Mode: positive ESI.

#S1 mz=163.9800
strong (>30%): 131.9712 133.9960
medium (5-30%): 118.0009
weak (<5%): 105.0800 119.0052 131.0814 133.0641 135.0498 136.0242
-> Likely inorganic or metal-containing ion. This scan alone may not settle the call. Confidence 0.78. Retention time: 1154 s.

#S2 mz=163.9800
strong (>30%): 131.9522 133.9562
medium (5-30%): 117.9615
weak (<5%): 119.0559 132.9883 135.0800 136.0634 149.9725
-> Likely inorganic or metal-containing ion. Confidence 0.80. Retention time: 1155 s.

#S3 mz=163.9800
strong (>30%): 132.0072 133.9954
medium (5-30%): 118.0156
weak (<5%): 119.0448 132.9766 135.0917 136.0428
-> Likely inorganic or metal-containing ion. This scan alone may not settle the call. Confidence 0.78. Retention time: 1152 s.

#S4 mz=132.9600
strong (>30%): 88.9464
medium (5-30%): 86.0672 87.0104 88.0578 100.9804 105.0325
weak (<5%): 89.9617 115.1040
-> Likely inorganic or metal-containing ion. This scan alone may not settle the call. Confidence 0.78. Retention time: 1153 s.

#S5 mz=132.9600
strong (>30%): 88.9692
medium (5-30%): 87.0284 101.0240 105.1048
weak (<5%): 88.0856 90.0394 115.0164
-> Likely inorganic or metal-containing ion. This scan alone may not settle the call. Confidence 0.78. Retention time: 1154 s.

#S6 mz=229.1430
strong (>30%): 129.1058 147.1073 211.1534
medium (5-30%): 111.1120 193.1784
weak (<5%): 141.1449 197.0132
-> Tentative composition C12H21O4+. This scan alone may not settle the call. Much of the strong signal is not assigned to this ion. Retention time: 1155 s.

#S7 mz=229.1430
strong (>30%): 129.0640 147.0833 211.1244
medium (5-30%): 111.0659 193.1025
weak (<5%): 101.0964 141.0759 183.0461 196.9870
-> Tentative composition C12H21O4+. This scan alone may not settle the call. Much of the strong signal is not assigned to this ion. Retention time: 1153 s.

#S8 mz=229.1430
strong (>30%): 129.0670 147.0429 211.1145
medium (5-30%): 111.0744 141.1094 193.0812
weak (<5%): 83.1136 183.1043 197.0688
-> Tentative composition C12H21O4+. This scan alone may not settle the call. Much of the strong signal is not assigned to this ion. Retention time: 1154 s.

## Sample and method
Organism: Homo sapiens
Mass spectrometer: LTQ Orbitrap Velos (Thermo Scientific)
Material: maternal plasma
Project: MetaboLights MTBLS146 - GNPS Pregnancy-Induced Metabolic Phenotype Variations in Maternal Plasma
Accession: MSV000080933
